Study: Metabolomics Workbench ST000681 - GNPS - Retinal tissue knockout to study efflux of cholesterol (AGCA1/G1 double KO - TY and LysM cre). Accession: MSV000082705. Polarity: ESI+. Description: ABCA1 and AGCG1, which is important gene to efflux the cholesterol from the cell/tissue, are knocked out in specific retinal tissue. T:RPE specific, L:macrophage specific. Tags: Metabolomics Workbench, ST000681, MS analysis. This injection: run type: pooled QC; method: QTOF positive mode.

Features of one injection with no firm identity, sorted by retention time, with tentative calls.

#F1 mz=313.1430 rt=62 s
91.056 / 67; 149.023 / 100 = C8H5O3+; 150.027 / 4; 205.086 / 29 = C12H13O3+; 313.144 / 22 = precursor
Assignment: [M+H]+ of C19H20O4; probably Benzyl butyl phthalate, CCCCOC(=O)c1ccccc1C(=O)OCc1ccccc1 or a near isomer. Likely class: Benzene and substituted derivatives.
Structure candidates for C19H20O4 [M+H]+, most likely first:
  Benzyl butyl phthalate, CCCCOC(=O)c1ccccc1C(=O)OCc1ccccc1: 0.45
  other: 0.55

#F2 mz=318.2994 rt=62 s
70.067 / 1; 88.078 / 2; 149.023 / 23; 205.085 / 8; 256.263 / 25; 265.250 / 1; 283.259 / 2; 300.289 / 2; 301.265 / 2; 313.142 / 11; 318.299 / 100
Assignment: The ion is C18H40NO3+.

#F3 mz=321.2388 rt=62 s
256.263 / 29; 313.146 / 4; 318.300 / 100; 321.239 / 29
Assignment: Best ion formula, uncertain: C18H34NaO3+. This ion alone may not settle the call. Much of the strong signal is not assigned to this ion.

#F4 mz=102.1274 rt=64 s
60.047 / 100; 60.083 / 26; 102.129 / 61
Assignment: Best ion formula, uncertain: C6H16N+. Much of the strong signal is not assigned to this ion.

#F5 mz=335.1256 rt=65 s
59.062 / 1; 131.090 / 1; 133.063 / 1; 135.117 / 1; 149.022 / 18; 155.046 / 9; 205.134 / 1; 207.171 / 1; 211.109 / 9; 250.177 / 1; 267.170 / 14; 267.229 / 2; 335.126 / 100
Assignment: Best ion formula, uncertain: C16H24KO5+. This ion alone may not settle the call.

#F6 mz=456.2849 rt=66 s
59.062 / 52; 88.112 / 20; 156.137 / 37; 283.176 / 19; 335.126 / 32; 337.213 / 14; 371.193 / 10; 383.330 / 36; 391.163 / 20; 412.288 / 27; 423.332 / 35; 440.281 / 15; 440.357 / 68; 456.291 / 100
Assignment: Small ions: 88.112 C5H14N+.

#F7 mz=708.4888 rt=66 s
133.085 / 9 = C6H13O3+; 277.215 / 13 = C18H29O2+; 335.126 / 10 = C21H19O4+; 383.333 / 8; 403.242 / 16; 415.214 / 12 = C17H35O11+; 440.358 / 14; 456.283 / 36; 471.331 / 17 = C26H47O7+; 488.299 / 13 = C25H44O9+•; 488.356 / 26 = C26H50NO7+; 515.357 / 31 = C28H51O8+; 532.382 / 99 = C28H54NO8+; 708.490 / 100 = precursor
Assignment: Best ion formula, uncertain: C36H70NO12+. The call may need more than this one scan.

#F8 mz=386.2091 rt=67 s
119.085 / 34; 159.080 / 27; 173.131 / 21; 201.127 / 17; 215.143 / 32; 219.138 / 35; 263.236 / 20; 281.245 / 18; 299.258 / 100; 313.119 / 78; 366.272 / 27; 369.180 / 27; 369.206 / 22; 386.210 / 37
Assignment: Mass differences fit NH3 to 369.180. Small ions: 119.085 C9H11+.

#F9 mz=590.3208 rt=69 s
146.981 / 8 = C2H5NaO4P+; 277.214 / 6; 385.273 / 92; 407.257 / 6; 419.180 / 3; 447.266 / 4; 467.357 / 3; 472.342 / 9 = C29H46NO4+; 484.376 / 6; 526.292 / 68; 531.242 / 32; 559.380 / 17; 576.410 / 56; 590.318 / 100 = precursor
Assignment: Likely the lipid LPC 22:6 (C30H50NO7P, [M+Na]+).

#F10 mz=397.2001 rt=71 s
107.086 / 6 = C8H11+; 119.085 / 22 = C9H11+; 129.054 / 4 = C6H9O3+; 133.065 / 17 = C9H9O+; 135.080 / 31 = C9H11O+; 145.101 / 4 = C11H13+; 149.095 / 6 = C10H13O+; 171.116 / 4 = C13H15+; 199.111 / 7 = C14H15O+; 207.101 / 30 = C12H15O3+; 263.127 / 28 = C15H19O4+; 301.141 / 12 = C18H21O4+; 317.114 / 5; 397.201 / 100 = precursor
Assignment: Best ion formula, uncertain: C24H29O5+.
Structure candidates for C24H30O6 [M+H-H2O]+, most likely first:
  Dimethyldibenzylidene sorbitol, Cc1ccc(C2OC3COC(c4ccc(C)c(C)c4)OC3C(C(O)CO)O2)cc1C: 0.10
  Cc1cc(C)cc(C2OC3COC(c4cc(C)cc(C)c4)OC3C(C(O)CO)O2)c1: 0.03
  other: 0.87

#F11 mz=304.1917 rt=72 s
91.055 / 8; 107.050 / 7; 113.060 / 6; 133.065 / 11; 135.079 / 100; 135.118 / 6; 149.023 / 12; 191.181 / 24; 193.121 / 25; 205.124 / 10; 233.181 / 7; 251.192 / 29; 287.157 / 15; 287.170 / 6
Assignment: Best ion formula, uncertain: C18H26NO3+. A better scan would help confirm this.

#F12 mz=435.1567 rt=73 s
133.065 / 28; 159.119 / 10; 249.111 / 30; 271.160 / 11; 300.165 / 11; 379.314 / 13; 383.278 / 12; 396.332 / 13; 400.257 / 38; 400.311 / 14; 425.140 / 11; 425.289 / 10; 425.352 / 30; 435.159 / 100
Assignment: No confident match or formula.

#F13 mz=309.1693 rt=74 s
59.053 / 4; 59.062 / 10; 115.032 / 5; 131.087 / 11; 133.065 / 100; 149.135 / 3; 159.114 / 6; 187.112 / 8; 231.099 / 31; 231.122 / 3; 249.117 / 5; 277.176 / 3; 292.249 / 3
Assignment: Unassigned.

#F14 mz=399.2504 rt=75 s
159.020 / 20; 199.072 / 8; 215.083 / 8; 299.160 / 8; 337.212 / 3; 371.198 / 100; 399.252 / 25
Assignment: Best ion formula, uncertain: C18H40O7P+. A better scan would help confirm this. Much of the strong signal is not assigned to this ion.

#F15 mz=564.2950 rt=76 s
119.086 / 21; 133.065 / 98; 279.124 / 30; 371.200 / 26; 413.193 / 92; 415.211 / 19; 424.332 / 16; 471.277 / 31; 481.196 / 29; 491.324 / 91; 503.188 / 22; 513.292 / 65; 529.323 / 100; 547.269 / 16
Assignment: Mass differences fit NH3 to 547.269. Small ions: 119.086 C9H11+.

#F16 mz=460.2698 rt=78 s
133.064 / 71 = C9H9O+; 135.080 / 8 = C9H11O+; 149.024 / 9 = C8H5O3+; 177.127 / 6 = C12H17O+; 223.050 / 10; 231.100 / 11 = C14H15O3+; 249.111 / 87 = C14H17O4+; 291.158 / 10 = C17H23O4+; 309.167 / 19 = C17H25O5+; 375.111 / 16; 391.286 / 6; 425.234 / 7 = C26H33O5+; 431.173 / 100; 460.269 / 11 = precursor
Assignment: Ion C26H38NO6+, likely [M+NH4]+ of C26H34O6; structure open.

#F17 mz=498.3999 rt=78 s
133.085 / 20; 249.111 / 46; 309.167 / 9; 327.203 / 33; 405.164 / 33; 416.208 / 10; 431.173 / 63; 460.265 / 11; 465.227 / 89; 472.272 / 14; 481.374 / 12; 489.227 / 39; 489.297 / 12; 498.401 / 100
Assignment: Best ion formula, uncertain: C25H56NO8+. The call may need more than this one scan. Much of the strong signal is not assigned to this ion.

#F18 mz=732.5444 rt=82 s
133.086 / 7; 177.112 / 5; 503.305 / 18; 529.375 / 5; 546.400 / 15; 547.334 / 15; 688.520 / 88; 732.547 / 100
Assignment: Best ion formula, uncertain: C36H78NO13+. A better scan would help confirm this.

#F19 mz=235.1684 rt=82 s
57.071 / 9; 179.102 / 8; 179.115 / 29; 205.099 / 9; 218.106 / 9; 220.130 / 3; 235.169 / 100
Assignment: Ion C15H23O2+, likely [M+H]+ of C15H22O2; structure open.

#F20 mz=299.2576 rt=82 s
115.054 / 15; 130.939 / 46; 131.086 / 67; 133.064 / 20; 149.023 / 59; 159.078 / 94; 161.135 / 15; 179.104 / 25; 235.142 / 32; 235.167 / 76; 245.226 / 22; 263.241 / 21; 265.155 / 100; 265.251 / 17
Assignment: Best ion formula, uncertain: C18H35O3+. The call may need more than this one scan. Much of the strong signal is not assigned to this ion.

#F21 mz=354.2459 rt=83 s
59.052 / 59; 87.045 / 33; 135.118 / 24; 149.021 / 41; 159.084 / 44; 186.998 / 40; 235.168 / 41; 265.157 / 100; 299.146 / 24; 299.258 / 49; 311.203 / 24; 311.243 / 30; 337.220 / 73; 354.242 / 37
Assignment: Mass differences fit NH3 to 337.220.

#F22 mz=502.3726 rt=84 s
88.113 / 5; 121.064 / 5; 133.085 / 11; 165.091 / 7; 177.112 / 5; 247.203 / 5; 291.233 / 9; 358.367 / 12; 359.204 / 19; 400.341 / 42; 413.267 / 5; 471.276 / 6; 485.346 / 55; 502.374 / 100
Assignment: Mass differences fit NH3 to 485.346. Small ions: 88.113 C5H14N+.

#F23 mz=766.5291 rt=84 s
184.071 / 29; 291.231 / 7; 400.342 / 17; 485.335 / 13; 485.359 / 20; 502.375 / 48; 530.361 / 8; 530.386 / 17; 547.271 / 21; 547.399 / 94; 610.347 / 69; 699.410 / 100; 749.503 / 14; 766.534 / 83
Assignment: Best ion formula, uncertain: C39H76NO13+. A better scan would help confirm this.

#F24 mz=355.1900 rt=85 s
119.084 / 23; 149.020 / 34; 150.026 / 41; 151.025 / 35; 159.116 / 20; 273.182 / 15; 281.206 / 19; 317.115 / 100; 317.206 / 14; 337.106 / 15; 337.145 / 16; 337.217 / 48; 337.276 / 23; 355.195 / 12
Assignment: Best ion formula, uncertain: C22H27O4+. A better scan would help confirm this. Much of the strong signal is not assigned to this ion.

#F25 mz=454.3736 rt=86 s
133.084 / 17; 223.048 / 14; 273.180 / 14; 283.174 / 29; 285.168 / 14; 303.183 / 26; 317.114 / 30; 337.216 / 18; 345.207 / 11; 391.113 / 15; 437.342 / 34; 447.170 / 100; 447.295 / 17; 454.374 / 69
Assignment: Best ion formula, uncertain: C23H52NO7+. A better scan would help confirm this.

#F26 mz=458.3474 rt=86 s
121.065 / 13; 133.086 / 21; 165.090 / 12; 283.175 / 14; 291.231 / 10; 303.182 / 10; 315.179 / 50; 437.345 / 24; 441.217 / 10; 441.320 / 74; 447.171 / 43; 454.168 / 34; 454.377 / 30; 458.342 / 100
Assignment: Mass differences fit NH3 to 441.320.

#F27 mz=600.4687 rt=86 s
89.060 / 2 = C4H9O2+; 133.086 / 8 = C6H13O3+; 177.111 / 5 = C8H17O4+; 221.137 / 2 = C10H21O5+; 413.194 / 1; 415.253 / 28 = C18H39O10+; 441.321 / 2; 458.347 / 2; 489.225 / 3; 547.268 / 11; 564.186 / 2; 564.296 / 4; 583.437 / 4 = C30H63O10+; 600.467 / 100 = precursor
Assignment: [M+NH4]+ of C30H62O10; probably Polidocanol, CCCCCCCCCCCCOCCOCCOCCOCCOCCOCCOCCOCCOCCO or a near isomer. Likely class: Organooxygen compounds.
Structure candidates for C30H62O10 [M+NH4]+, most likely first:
  Polidocanol, CCCCCCCCCCCCOCCOCCOCCOCCOCCOCCOCCOCCOCCO: 0.81
  other: 0.19

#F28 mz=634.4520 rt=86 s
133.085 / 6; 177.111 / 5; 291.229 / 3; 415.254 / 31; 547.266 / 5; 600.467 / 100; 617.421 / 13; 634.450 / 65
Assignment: Best ion formula, uncertain: C33H64NO10+. A better scan would help confirm this.

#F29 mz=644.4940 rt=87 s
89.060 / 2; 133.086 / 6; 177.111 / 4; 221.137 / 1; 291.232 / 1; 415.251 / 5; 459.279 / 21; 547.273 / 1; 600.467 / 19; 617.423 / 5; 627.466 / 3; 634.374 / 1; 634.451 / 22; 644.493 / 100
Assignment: Ion C32H70NO11+, likely [M+NH4]+ of C32H66O11; structure open.
